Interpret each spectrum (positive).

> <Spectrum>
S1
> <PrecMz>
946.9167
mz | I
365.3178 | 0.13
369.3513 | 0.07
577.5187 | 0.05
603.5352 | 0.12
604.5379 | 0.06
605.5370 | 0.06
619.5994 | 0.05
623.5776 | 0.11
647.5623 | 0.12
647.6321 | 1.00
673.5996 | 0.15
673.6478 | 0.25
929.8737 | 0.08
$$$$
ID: Ion formula probably C61H120NO5+. Retention time: 11.7 min.
Fragment ions: m/z 365.3178 C27H41+; m/z 369.3513 C27H45+; m/z 577.5187 C37H69O4+; m/z 619.5994 C41H79O3+; m/z 647.6321 C43H83O3+; m/z 673.6478 C45H85O3+

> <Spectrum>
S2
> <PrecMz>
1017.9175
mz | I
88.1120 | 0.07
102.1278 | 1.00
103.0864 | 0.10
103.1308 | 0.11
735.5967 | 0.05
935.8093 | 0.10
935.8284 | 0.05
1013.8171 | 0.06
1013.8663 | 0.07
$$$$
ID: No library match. No confident formula. Small ions: 103.0864 C4H11N2O+, 102.1278 C6H16N+, 88.1120 C5H14N+. Retention time: 11.0 min.

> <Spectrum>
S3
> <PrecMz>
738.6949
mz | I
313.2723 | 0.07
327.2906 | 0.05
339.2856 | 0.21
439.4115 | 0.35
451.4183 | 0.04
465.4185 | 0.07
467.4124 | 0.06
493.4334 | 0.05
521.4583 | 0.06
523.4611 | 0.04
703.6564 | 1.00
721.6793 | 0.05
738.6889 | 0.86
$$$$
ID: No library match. Ranked ion formulas (unconfirmed): C46H92NO5+ (56% of fragment height). Precursor loses H2O + NH3 to 703.6564. Retention time: 9.7 min.

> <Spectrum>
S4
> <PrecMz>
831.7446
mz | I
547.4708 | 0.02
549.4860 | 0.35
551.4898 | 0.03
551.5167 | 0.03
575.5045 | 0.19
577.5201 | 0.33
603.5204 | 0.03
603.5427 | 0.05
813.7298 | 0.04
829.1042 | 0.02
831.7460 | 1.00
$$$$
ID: Ion C53H99O6+, likely [M+H]+ of C53H98O6; structure open. Class: Glycerolipids. Confidence 0.89. Retention time: 10.4 min.
Fragment ions: m/z 547.4708 C35H63O4+; m/z 549.4860 C35H65O4+; m/z 575.5045 C37H67O4+; m/z 577.5201 C37H69O4+; m/z 813.7298 C53H97O5+ loss of H2O; m/z 831.7460 C53H99O6+ (precursor)

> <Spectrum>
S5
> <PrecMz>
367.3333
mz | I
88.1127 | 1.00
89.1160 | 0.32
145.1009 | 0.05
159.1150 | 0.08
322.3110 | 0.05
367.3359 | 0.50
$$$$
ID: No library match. No confident formula. Small ions: 145.1009 C11H13+, 88.1127 C5H14N+. Retention time: 10.8 min.

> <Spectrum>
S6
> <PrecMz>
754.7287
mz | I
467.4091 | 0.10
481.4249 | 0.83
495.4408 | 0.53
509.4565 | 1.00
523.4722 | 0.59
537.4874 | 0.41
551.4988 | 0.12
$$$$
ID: The ion is C47H96NO5+. Much of the strong signal is not assigned to this ion. Retention time: 9.9 min.

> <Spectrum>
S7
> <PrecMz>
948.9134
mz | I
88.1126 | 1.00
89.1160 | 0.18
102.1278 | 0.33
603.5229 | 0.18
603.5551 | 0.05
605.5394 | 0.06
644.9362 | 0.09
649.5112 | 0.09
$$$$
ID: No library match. No confident formula. Small ions: 102.1278 C6H16N+, 88.1126 C5H14N+. Retention time: 10.6 min.

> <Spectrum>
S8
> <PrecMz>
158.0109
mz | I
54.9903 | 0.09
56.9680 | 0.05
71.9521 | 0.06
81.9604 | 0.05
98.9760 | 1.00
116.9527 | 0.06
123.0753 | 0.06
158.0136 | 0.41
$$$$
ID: Reads as inorganic or metal-containing ion. Confidence 0.80. Retention time: 12.0 min.

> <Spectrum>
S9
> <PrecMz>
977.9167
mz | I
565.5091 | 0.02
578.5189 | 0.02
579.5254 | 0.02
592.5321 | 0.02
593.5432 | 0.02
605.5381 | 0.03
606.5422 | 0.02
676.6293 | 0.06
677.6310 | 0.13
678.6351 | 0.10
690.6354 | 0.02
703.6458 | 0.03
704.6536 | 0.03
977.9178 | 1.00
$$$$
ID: Ion formula probably C61H121N2O6+. Another ion of the same compound would help confirm this. Confidence 0.76. Retention time: 11.4 min.
Fragment ions: m/z 592.5321 C37H70NO4+; m/z 605.5381 C38H71NO4+•; m/z 606.5422 C38H72NO4+; m/z 678.6351 C43H84NO4+; m/z 690.6354 C44H84NO4+; m/z 703.6458 C45H85NO4+•; m/z 704.6536 C45H86NO4+; m/z 977.9178 C61H121N2O6+ (precursor)

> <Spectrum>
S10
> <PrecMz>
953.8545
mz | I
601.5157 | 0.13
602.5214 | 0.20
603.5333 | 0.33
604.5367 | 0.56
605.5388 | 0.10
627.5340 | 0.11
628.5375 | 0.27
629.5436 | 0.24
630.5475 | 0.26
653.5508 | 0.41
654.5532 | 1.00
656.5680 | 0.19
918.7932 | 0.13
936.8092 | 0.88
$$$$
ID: Ion formula probably C62H113O6+. Retention time: 10.5 min.

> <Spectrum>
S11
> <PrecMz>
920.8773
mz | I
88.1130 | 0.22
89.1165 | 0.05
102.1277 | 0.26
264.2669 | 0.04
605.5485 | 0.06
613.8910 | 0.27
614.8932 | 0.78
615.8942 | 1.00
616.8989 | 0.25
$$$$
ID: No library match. No confident formula. Small ions: 102.1277 C6H16N+, 88.1130 C5H14N+. Retention time: 10.4 min.

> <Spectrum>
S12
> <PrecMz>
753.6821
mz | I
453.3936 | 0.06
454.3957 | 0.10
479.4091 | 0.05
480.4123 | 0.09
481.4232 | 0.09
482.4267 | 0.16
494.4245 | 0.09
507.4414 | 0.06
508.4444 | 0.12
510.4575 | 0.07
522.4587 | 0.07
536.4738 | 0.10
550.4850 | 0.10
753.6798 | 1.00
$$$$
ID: Ion formula probably C46H90NO6+. The selected precursor is its M+1 isotope peak. Retention time: 9.7 min.

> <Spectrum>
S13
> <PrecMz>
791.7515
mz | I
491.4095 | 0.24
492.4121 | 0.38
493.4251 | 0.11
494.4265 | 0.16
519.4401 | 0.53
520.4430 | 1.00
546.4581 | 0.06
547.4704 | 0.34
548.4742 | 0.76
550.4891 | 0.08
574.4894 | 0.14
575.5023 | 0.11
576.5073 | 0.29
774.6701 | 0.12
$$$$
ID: Ion formula probably C51H99O5+. Much of the strong signal is not assigned to this ion. Retention time: 9.6 min.

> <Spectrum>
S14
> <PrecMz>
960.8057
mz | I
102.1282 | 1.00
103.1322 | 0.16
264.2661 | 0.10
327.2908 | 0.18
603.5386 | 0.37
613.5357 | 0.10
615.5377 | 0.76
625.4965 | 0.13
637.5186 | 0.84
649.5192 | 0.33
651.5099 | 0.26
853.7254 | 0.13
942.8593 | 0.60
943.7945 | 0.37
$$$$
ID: Ion formula probably C62H106NO6+. Class: Glycerolipids. Confidence 0.74. Retention time: 10.3 min.
Fragment ions: m/z 327.2908 C20H39O3+; m/z 637.5186 C42H69O4+; m/z 649.5192 C43H69O4+; m/z 853.7254 C55H97O6+ loss of C7H9N; m/z 943.7945 C62H105NO5+•

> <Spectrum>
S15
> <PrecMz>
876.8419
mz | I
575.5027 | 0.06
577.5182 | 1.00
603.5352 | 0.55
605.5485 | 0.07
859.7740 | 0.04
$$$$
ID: Ion C56H110NO5+, likely [M+NH4]+ of C56H106O5; structure open. Class: Glycerolipids. Confidence 0.90. Retention time: 10.8 min.
Fragment ions: m/z 577.5182 C37H69O4+; m/z 605.5485 C39H73O4+

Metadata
Method: positive mode QTOF lipidomics
Run type: pooled QC
Project: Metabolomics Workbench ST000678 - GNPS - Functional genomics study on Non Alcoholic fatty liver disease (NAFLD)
